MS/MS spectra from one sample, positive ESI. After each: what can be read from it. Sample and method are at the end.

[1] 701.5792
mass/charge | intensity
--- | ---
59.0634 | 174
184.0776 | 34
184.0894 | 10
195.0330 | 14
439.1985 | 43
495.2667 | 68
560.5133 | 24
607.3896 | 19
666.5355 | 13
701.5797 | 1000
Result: Composition C43H77N2O5+; not identified further. Another ion of the same compound would help confirm this. RT = 7.7 min

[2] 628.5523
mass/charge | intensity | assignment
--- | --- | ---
239.2389 | 11 | 
245.2284 | 16 | 
263.2386 | 32 | 
313.2755 | 497 | C19H37O3+
337.2758 | 199 | C21H37O3+
575.5029 | 1000 | C37H67O4+
593.5107 | 194 | 
610.5358 | 12 | 
611.5279 | 32 | 
628.5472 | 95 | C37H74NO6+ (precursor)
Result: Tentative composition C37H74NO6+. RT = 6.2 min

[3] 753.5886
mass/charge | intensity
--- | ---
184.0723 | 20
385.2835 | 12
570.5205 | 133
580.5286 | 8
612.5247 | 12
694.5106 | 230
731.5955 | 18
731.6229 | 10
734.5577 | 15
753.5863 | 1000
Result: Composition C41H83N2NaO6P+; not identified further. RT = 6.7 min

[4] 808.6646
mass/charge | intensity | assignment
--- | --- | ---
184.0729 | 97 | C9H12O4+•
227.1292 | 99 | C12H19O4+
491.3727 | 92 | C30H51O5+
509.3835 | 625 | C30H53O6+
603.5324 | 227 | C39H71O4+
625.5246 | 53 | 
750.6277 | 70 | C45H84NO7+
773.6293 | 377 | C48H85O7+
791.6458 | 52 | C48H87O8+
808.6537 | 1000 | 
Result: Tentative composition C48H90NO8+. RT = 7.8 min

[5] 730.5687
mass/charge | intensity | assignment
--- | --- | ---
265.2506 | 9 | 
294.3157 | 19 | C20H40N+
307.2996 | 24 | C21H39O+
339.2891 | 447 | C21H39O3+
392.2916 | 220 | C20H43NO4P+
462.2986 | 30 | C23H45NO6P+
466.3272 | 8 | 
589.5543 | 149 | C39H73O3+
712.5649 | 18 | 
730.5721 | 1000 | C41H81NO7P+ (precursor)
Result: Tentatively the lipid PE O-36:2 (C41H80NO7P, [M+H]+). Estimated probability 0.55. RT = 7.8 min

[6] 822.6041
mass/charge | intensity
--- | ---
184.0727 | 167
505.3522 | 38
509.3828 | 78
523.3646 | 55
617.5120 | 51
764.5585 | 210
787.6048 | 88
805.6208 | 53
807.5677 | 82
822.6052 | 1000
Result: Tentative composition C47H85NO8P+. This scan alone may not settle the call. RT = 6.2 min

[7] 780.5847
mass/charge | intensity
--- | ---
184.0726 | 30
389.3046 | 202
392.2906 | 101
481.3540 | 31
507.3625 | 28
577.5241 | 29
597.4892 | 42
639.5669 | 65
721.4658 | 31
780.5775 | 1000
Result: Losses from the precursor: C2H8NO4P to 639.5669. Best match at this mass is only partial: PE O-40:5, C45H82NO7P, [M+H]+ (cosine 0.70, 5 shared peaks). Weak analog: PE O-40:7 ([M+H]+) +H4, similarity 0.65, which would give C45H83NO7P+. RT = 7.8 min

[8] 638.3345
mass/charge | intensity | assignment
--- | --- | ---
223.0517 | 28 | 
271.2039 | 15 | 
279.1161 | 42 | 
335.1797 | 34 | 
453.1209 | 57 | C21H27O7P2+
509.1840 | 225 | C25H35O7P2+
565.2493 | 181 | C29H43O7P2+
621.3094 | 1000 | C33H51O7P2+
621.4664 | 15 | 
638.3325 | 177 | C33H54NO7P2+ (precursor)
Result: Tentative composition C33H54NO7P2+. Estimated probability 0.59. RT = 6.1 min.
Chance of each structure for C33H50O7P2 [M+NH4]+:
  CC(C)(C)c1ccc(OP2OCC3(CO2)COP(=O)(Oc2ccc(C(C)(C)C)cc2C(C)(C)C)OC3)c(C(C)(C)C)c1 (39%)
  none of these (61%)

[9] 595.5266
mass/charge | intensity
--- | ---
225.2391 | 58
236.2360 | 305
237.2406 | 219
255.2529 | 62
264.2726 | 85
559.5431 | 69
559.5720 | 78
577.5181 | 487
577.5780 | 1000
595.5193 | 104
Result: Tentative composition C37H71O5+. Some main peaks are unassigned, so the spectrum may be mixed. RT = 8.1 min

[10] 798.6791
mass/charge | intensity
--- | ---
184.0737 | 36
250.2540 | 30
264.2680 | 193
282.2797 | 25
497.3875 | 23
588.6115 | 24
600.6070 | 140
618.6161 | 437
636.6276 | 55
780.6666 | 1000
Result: Composition C47H92NO8+; not identified further. RT = 8.2 min

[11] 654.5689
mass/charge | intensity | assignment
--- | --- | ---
337.2761 | 125 | C21H37O3+
339.2909 | 209 | C21H39O3+
545.4924 | 21 | 
581.2539 | 34 | 
601.5200 | 1000 | C39H69O4+
613.1693 | 38 | 
619.5304 | 532 | C39H71O5+
637.3073 | 105 | 
637.5410 | 47 | C39H73O6+
654.5695 | 105 | C39H76NO6+ (precursor)
Result: C39H76NO6+; most likely C39H72O6 as [M+NH4]+. No structure assigned. Estimated probability 0.79. RT = 6.2 min.
Chance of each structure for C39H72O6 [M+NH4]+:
  CCCCCCC(O)CC=CCCCCCCCC(=O)OCCCOC(=O)CCCCCCCC=CCC(O)CCCCCC (8%)
  none of these (92%)

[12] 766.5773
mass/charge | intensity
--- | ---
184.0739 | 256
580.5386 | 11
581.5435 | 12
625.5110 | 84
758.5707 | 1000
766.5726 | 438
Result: Composition C44H81NO7P+; not identified further. Some main peaks are unassigned, so the spectrum may be mixed. RT = 6.3 min

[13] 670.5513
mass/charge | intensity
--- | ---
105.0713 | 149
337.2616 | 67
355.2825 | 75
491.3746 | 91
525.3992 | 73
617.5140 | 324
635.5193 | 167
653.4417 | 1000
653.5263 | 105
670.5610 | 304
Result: Losses from the precursor: NH3 to 653.5263, H2O + NH3 to 635.5193. Fragments with one fitting formula: 105.0713 C8H9+. RT = 5.7 min

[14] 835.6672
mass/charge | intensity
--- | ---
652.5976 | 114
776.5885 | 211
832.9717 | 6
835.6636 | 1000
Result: Tentative composition C47H93N2NaO6P+. This scan alone may not settle the call. RT = 8.0 min

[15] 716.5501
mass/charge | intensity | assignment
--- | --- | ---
184.0732 | 547 | C5H15NO4P+
252.2662 | 67 | 
264.2674 | 275 | C18H34N+
506.4922 | 115 | C33H64NO2+
518.4923 | 293 | C34H64NO2+
536.5001 | 410 | 
575.4924 | 410 | 
698.5602 | 1000 | 
699.4704 | 80 | 
707.5392 | 80 | 
Result: Tentative composition C40H79NO7P+. Estimated probability 0.60. RT = 6.1 min

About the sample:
Sample origin: Homo sapiens
Method: positive mode
Material: serum
Clinical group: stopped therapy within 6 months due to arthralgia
Time: baseline
Treatment: before aromatase inhibitor therapy
Data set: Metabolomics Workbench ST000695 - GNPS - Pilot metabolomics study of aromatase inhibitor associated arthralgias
